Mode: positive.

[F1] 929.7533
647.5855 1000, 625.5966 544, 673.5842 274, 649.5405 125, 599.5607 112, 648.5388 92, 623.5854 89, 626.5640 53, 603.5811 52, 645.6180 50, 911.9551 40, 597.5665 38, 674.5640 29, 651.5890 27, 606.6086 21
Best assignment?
Ion formula C59H102NaO6+; adduct and structure open. This scan alone may not settle the call. RT 1646 s.

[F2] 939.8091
642.5549 1000, 95.0851 869 = C7H11+, 109.1009 605 = C8H13+, 121.1009 557 = C9H13+, 590.5208 530, 123.1165 507 = C9H15+, 652.5311 442 = C42H70NO4+, 641.5519 437 = C42H73O4+, 589.5197 425 = C38H69O4+, 135.1169 393 = C10H15+, 91.0538 377 = C7H7+, 93.0691 354 = C7H9+, 133.1011 348 = C10H13+, 616.5373 313, 105.0696 271 = C8H9+, 203.1797 258 = C15H23+, 651.5320 252, 107.0855 247 = C8H11+
Which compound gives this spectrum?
Tentative composition C59H107N2O6+. This ion alone may not settle the call. (p = 0.77). RT 1646 s.

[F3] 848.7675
549.5842 1000, 575.6451 490, 577.4825 363 = C36H65O5+, 550.4170 322, 603.5483 266, 576.5491 175, 831.7456 150 = C53H99O6+, 578.4142 133, 604.4699 103, 832.7213 70
What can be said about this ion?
Tentative composition C53H102NO6+. (p = 0.79). RT 1648 s.

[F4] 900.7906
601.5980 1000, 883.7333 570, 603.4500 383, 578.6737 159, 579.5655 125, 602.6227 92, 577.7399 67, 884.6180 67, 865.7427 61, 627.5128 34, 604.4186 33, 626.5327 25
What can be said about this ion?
Tentative composition C57H104NO6+. The selected precursor is its M+2 isotope peak. RT 1649 s.

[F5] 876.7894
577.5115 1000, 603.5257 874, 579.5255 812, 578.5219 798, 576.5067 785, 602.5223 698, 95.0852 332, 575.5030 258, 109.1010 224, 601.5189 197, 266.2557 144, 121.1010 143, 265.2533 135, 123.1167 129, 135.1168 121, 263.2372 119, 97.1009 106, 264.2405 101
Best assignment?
Ion formula C55H104NO6+; adduct and structure open. The selected precursor is its M+2 isotope peak. RT 1652 s.

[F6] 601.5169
601.5192 1000 = precursor, 95.0853 420 = C7H11+, 109.1011 291 = C8H13+, 121.1011 233 = C9H13+, 135.1169 231 = C10H15+, 263.2372 201 = C18H31O+, 265.2526 176 = C18H33O+, 123.1168 167 = C9H15+, 149.1325 143 = C11H17+, 97.1009 140 = C7H13+, 107.0854 104 = C8H11+, 93.0696 102 = C7H9+, 137.1326 94 = C10H17+, 163.1481 85 = C12H19+, 247.2422 84 = C18H31+, 545.4933 75 = C36H65O3+, 245.2266 74 = C18H29+, 151.1481 68 = C11H19+
Best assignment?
Ion C39H69O4+, likely [M+H-H2O]+ of C39H70O5; structure open. (p = 0.85). RT 1654 s.

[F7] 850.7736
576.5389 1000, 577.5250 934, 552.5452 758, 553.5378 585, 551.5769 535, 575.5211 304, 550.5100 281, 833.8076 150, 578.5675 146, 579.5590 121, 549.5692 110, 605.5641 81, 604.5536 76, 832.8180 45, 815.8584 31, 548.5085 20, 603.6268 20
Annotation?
Ion formula C53H102NO6+; adduct and structure open. The selected precursor is its M+2 isotope peak. RT 1655 s.

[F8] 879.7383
623.5352 1000 = C40H72NaO3+, 597.5572 745 = C39H74NaO2+, 599.5488 689, 577.5583 113, 601.5518 89, 579.5347 82, 604.5885 75, 578.5391 73, 575.5647 71, 861.8244 70, 605.5610 62 = C41H74NaO+, 580.5449 59, 603.5831 52, 624.5140 44, 581.5287 40, 598.6118 38, 862.7977 36, 625.5276 32
Identity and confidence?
Ion C55H100NaO6+, likely [M+Na]+ of C55H100O6; structure open. Class: Glycerolipids. This scan alone may not settle the call. (p = 0.92). RT 1655 s.

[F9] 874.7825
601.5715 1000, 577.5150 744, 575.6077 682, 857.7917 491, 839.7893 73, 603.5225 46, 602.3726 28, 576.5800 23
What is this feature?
Tentative composition C55H104NO6+. RT 1657 s.

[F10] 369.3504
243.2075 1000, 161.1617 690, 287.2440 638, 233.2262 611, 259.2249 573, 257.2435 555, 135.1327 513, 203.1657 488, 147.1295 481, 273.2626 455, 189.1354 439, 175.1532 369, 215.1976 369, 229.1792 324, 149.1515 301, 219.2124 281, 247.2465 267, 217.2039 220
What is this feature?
Ion formula C27H45+; adduct and structure open. This scan alone may not settle the call. Much of the strong signal is not assigned to this ion. RT 1661 s.

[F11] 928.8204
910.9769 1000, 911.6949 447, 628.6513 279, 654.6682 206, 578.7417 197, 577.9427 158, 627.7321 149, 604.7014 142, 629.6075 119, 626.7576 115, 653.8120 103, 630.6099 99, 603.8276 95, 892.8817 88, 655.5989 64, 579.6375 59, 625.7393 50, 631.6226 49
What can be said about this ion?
Tentative composition C59H108NO6+. The selected precursor is its M+2 isotope peak. RT 1665 s.

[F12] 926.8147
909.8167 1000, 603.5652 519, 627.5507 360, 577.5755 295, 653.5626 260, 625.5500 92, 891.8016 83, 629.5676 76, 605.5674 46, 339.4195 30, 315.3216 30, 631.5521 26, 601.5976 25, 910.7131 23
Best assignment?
Tentative composition C59H108NO6+. RT 1669 s.

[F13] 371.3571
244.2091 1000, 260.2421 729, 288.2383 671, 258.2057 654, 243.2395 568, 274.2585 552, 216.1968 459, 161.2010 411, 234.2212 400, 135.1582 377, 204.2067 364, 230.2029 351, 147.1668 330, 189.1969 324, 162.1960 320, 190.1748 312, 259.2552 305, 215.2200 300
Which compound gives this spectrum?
Tentative composition C27H45+. The selected precursor is its M+2 isotope peak. RT 1670 s.

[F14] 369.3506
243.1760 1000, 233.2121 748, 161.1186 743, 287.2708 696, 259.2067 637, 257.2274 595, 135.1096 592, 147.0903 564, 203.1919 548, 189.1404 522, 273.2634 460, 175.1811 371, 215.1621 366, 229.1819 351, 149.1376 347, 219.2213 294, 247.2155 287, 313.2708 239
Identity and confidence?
Tentative composition C27H45+. This scan alone may not settle the call. Much of the strong signal is not assigned to this ion. RT 1671 s.

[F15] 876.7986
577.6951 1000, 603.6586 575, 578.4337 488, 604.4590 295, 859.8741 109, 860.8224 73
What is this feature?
Ion formula C55H106NO6+; adduct and structure open. This scan alone may not settle the call. Much of the strong signal is not assigned to this ion. RT 1676 s.

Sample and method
Species: Homo sapiens
Method: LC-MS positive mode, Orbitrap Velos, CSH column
Extract: modified Folch chloroform/methanol
Material: plasma
Dataset: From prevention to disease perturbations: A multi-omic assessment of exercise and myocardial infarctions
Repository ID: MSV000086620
